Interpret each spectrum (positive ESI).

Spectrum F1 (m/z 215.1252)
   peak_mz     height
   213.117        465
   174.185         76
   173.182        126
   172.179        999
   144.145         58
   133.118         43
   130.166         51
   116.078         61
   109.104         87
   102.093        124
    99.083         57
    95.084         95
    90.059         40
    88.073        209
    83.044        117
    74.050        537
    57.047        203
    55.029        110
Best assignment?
Low-mass fragments fit 55.029 C2H3N2+. No formula scored well. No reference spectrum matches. Eluted at 11.7 min.

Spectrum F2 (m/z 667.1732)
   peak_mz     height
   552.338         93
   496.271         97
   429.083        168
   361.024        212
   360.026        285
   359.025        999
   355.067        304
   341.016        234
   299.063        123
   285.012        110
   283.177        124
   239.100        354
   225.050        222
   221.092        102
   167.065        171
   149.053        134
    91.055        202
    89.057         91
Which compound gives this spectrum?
Likely siloxane background ion. This scan alone may not settle the call. (p = 0.93). Eluted at 11.8 min.

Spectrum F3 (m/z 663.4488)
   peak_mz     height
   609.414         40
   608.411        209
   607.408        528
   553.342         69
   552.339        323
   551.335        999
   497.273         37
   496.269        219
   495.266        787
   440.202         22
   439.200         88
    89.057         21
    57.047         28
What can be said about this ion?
[M+H]+ of C42H63O4P, probably Tris(2,4-di-tert-butylphenyl)phosphate, CC(C)(C)c1ccc(OP(=O)(Oc2ccc(C(C)(C)C)cc2C(C)(C)C)Oc2ccc(C(C)(C)C)cc2C(C)(C)C)c(C(C)(C)C)c1. Eluted at 11.9 min.

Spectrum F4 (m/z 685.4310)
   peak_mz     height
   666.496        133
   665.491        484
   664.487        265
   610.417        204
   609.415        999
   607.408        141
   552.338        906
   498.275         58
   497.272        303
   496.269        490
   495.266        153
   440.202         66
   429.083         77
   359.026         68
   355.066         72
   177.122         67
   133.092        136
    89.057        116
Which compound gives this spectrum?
Ion formula probably C42H63NaO4P+. Another ion of the same compound would help confirm this. Eluted at 11.9 min.

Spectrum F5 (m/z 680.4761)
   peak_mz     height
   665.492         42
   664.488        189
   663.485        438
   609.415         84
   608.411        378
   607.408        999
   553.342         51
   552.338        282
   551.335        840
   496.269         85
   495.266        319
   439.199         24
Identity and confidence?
Ion formula probably C42H67NO4P+. This scan alone may not settle the call. Much of the strong signal is not assigned to this ion. Eluted at 11.9 min.

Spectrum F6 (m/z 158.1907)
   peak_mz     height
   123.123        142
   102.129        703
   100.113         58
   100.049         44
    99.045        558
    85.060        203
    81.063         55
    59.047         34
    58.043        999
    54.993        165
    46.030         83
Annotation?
Precursor loses C4H8 to 102.129. Low-mass fragments fit 100.113 C6H14N+. No formula scored well. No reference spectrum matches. Eluted at 12.3 min.

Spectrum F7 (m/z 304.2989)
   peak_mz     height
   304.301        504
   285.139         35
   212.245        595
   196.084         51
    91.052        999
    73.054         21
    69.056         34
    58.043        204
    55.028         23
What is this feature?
The ion is C21H38N+. This scan alone may not settle the call. Much of the strong signal is not assigned to this ion. Eluted at 12.7 min.

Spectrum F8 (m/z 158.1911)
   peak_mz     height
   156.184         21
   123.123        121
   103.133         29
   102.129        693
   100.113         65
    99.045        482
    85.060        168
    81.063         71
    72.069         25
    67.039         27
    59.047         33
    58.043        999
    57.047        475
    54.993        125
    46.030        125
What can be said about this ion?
Precursor loses C4H8 to 102.129. Low-mass fragments fit 100.113 C6H14N+. No formula scored well. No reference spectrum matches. Eluted at 12.9 min.

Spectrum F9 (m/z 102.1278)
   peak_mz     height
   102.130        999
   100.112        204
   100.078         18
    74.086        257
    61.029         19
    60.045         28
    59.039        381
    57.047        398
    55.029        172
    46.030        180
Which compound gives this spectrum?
Low-mass fragments fit 100.112 C6H14N+. No formula scored well. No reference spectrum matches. Eluted at 12.9 min.

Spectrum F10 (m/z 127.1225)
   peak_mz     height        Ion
   108.086         44
    99.092         72 C5H11N2+ loss of C2H4
    86.092         87
    83.079         36
    82.058         85
    73.073         87
    72.069        999
    71.049         47
    69.056        237
    60.024        166
    57.047        295
    55.029        505 C2H3N2+ loss of C5H12
    46.031         51
What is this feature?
Likely formula C7H14N2 ([M+H]+, ion C7H15N2+). (p = 0.75). Eluted at 13.0 min.

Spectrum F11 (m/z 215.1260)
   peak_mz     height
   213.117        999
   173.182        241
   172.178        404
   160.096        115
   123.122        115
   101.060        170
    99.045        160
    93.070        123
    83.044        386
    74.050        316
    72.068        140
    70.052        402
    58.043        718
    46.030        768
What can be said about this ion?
Low-mass fragments fit 93.070 C7H9+. No formula scored well. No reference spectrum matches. Eluted at 13.2 min.

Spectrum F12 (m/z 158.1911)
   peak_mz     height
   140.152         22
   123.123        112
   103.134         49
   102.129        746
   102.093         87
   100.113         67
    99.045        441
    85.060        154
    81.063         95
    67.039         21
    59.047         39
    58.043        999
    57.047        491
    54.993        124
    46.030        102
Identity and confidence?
Precursor loses C4H8 to 102.129. Low-mass fragments fit 100.113 C6H14N+. No formula scored well. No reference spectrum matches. Eluted at 13.2 min.

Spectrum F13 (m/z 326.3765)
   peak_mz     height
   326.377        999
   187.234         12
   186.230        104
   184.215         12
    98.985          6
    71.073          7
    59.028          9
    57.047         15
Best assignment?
The ion is C22H48N+. This scan alone may not settle the call. Eluted at 13.5 min.

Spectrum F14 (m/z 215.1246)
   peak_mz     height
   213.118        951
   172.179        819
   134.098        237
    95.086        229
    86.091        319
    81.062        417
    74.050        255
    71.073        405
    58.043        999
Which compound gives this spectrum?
No formula scored well. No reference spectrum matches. Eluted at 13.8 min.

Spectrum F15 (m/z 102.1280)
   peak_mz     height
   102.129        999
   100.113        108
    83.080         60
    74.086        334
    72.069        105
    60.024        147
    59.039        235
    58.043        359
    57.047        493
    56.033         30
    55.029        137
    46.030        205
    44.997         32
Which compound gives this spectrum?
Low-mass fragments fit 100.113 C6H14N+. No formula scored well. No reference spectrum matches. Eluted at 13.9 min.

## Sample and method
Organism: Taonia atomaria
MS platform: LCMS-qTOF
Preparation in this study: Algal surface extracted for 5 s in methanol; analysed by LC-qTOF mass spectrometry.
Material: algal surface extract
Extract: methanol, 5 s surface dip
Study: Taonia atomaria EMPREINTES project
Tags: Seaweed Surface Metabolomics
MassIVE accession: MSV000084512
